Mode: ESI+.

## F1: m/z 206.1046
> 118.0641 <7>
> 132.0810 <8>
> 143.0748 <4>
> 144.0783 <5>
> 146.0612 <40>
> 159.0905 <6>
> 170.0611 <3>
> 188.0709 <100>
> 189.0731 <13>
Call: Fragments with one fitting formula: 159.0905 C10H11N2+, 132.0810 C9H10N+. tR 1.4 min.

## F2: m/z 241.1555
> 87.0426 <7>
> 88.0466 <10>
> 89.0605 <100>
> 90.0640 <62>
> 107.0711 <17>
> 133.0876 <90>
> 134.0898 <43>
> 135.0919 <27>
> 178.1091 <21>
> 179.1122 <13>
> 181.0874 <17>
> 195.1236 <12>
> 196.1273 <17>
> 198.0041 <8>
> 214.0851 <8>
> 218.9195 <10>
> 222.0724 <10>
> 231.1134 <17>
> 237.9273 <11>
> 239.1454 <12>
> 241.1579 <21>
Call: Fragments with one fitting formula: 107.0711 C4H11O3+, 89.0605 C4H9O2+. tR 1.8 min.

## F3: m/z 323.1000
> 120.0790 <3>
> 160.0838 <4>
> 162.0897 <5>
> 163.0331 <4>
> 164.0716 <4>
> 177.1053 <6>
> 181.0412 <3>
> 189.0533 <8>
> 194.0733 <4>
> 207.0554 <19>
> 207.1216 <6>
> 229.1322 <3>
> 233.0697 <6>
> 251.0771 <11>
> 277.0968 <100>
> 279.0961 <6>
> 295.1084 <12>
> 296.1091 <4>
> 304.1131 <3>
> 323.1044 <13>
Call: Tentative composition C11H20N2O7P+. A better scan would help confirm this. tR 1.8 min.

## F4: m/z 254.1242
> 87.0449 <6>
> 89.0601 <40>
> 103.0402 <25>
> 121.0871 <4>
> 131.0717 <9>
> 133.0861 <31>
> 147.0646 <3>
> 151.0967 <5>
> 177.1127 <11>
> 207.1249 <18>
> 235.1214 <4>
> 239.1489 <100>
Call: Fragments with one fitting formula: 89.0601 C4H9O2+, 87.0449 C4H7O2+. tR 1.8 min.

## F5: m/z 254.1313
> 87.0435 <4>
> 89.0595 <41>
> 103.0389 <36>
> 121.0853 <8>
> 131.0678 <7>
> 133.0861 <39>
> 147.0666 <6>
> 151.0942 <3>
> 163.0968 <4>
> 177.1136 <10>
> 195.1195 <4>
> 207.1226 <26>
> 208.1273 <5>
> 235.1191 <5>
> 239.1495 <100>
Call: Unassigned. tR 1.8 min.

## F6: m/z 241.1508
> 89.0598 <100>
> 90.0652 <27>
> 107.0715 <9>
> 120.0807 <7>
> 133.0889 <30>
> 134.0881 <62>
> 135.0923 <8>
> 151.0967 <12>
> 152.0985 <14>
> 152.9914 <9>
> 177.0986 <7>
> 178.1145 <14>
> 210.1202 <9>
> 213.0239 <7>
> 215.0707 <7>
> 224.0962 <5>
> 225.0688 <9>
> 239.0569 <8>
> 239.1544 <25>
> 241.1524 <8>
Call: Fragments with one fitting formula: 89.0598 C4H9O2+. tR 1.8 min.

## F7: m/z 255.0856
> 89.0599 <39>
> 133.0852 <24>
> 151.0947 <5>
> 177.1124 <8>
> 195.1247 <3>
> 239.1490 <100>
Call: Tentative composition C12H15O6+. This ion alone may not settle the call. Some main peaks are unassigned, so the spectrum may be mixed. tR 1.8 min.

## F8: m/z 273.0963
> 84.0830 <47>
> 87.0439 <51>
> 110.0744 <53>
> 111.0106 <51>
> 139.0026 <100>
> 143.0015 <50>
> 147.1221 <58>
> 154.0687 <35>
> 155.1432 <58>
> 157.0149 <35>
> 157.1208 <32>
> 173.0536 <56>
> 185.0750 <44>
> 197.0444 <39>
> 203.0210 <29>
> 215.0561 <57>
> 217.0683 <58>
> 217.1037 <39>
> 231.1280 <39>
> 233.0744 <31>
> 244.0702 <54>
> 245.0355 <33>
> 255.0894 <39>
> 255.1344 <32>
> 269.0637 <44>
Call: Tentative composition C12H17O7+. Some main peaks are unassigned, so the spectrum may be mixed. tR 1.9 min.

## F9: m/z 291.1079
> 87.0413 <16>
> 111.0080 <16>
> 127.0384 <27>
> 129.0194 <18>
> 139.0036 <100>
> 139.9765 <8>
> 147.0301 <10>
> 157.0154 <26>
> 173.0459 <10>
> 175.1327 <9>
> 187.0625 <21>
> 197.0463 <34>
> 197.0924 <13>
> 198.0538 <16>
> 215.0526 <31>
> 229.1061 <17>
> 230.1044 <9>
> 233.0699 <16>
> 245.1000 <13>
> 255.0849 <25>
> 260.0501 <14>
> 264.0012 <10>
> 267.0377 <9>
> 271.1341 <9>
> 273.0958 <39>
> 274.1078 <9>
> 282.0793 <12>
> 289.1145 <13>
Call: Tentative composition C12H19O8+. A better scan would help confirm this. tR 1.9 min.

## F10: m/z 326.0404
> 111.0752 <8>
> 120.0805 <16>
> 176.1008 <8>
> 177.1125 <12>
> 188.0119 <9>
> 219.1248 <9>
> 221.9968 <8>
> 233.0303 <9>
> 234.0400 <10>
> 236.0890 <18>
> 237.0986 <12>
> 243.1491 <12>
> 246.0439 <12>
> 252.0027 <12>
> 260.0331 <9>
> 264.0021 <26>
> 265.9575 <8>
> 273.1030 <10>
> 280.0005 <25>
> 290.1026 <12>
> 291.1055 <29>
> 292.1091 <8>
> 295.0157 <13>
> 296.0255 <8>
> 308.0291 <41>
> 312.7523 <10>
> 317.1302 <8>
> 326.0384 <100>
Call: Mass differences fit H2O to 308.0291. Fragments with one fitting formula: 120.0805 C8H10N+. tR 2.0 min.

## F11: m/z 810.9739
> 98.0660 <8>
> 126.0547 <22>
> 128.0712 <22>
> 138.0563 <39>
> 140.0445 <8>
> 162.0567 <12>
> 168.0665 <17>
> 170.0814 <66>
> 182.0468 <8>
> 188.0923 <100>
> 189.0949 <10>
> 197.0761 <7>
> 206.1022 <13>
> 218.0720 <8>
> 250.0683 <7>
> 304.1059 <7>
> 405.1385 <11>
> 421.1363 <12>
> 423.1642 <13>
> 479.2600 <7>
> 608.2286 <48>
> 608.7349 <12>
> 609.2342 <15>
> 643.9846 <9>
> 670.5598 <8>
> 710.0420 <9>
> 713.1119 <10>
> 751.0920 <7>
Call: Fragments with one fitting formula: 170.0814 C8H12NO3+, 140.0445 C5H6N3O2+, 128.0712 C6H10NO2+. tR 2.0 min.

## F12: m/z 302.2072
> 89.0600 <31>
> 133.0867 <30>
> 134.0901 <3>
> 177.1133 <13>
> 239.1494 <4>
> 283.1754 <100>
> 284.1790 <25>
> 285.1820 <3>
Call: Reads as magnesium adduct ion (MgC16H31O2Na+). Estimated probability 0.53. tR 2.1 min.

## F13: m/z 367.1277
> 120.0824 <3>
> 132.1050 <4>
> 163.0265 <5>
> 167.1335 <5>
> 189.0443 <12>
> 207.0538 <12> C13H7N2O+
> 225.0663 <5> C13H9N2O2+
> 233.0725 <12>
> 241.1696 <3>
> 251.0823 <25> C15H11N2O2+
> 252.0746 <4>
> 253.0901 <4>
> 273.1514 <4>
> 276.1458 <3>
> 277.0982 <27> C17H13N2O2+
> 278.1066 <5>
> 321.1207 <100> C19H17N2O3+
> 321.6670 <3>
> 322.1247 <18>
> 323.1227 <4>
> 330.1013 <3>
> 337.0594 <4>
> 337.2062 <3>
> 355.1564 <4>
> 365.1747 <8>
Call: C20H19N2O5+; most likely C20H18N2O5 as [M+H]+. No structure assigned. A better scan would help confirm this. Estimated probability 0.70. tR 2.1 min.

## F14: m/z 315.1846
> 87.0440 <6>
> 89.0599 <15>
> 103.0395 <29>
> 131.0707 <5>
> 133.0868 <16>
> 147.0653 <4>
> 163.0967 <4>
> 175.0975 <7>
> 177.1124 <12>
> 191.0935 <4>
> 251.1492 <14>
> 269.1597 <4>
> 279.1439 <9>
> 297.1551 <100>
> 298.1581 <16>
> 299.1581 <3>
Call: Reads as magnesium adduct ion (MgC15H31O3S+). Estimated probability 0.50. tR 2.1 min.

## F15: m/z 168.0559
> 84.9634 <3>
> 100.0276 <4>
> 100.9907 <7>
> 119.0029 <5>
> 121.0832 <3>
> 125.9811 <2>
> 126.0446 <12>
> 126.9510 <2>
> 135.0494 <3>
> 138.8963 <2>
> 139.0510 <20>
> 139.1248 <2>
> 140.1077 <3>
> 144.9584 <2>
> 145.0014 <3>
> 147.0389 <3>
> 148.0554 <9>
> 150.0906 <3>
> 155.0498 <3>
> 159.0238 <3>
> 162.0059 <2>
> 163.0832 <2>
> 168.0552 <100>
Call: Mass differences fit C2H2O to 126.0446. tR 2.1 min.

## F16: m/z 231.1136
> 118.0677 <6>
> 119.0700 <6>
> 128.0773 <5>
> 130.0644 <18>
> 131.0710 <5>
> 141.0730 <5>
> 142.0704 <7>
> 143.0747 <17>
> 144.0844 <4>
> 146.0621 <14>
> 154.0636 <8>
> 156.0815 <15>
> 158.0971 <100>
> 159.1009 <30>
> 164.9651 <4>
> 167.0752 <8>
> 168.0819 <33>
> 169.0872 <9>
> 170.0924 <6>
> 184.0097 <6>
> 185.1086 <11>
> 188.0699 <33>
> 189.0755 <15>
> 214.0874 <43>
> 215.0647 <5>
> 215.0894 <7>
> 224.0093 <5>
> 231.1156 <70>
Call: Mass differences fit NH3 to 214.0874, CH2O2 to 185.1086, C2H5NO2 to 156.0815. Fragments with one fitting formula: 158.0971 C11H12N+, 130.0644 C9H8N+. tR 2.2 min.

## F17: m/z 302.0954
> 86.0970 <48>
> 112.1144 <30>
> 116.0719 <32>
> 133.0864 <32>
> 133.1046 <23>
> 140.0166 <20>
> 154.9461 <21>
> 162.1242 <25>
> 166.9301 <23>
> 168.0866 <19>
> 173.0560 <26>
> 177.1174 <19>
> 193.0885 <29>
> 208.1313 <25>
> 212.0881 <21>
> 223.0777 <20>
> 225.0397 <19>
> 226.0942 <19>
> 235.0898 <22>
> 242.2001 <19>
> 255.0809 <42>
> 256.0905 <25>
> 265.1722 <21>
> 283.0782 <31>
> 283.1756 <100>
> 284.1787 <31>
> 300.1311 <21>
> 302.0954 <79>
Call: Composition C15H16N3O2S+; not identified further. A better scan would help confirm this. tR 2.3 min.

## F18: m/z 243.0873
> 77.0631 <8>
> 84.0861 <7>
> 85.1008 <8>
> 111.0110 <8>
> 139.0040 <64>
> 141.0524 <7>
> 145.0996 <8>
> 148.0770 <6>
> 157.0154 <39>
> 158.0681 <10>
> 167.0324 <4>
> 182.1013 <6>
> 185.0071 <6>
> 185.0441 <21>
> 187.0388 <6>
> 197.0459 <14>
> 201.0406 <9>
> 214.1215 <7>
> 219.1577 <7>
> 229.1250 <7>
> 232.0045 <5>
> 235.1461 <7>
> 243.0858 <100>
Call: Mass differences fit C3H6 to 201.0406, C2H6O to 197.0459. Fragments with one fitting formula: 85.1008 C6H13+. tR 2.3 min.

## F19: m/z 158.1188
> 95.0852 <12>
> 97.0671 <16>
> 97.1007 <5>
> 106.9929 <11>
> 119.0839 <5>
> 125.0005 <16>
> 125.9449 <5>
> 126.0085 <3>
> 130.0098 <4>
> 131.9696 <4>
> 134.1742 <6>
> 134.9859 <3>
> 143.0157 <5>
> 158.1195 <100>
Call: Fragments with one fitting formula: 97.1007 C7H13+, 95.0852 C7H11+. tR 2.3 min.

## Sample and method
Organism: Homo sapiens
Mass spectrometer: maXis
Study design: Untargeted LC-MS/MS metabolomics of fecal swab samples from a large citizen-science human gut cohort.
Material: feces
Extract: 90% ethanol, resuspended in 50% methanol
Clinical group: healthy
Data set: AmericanGut3K dataset
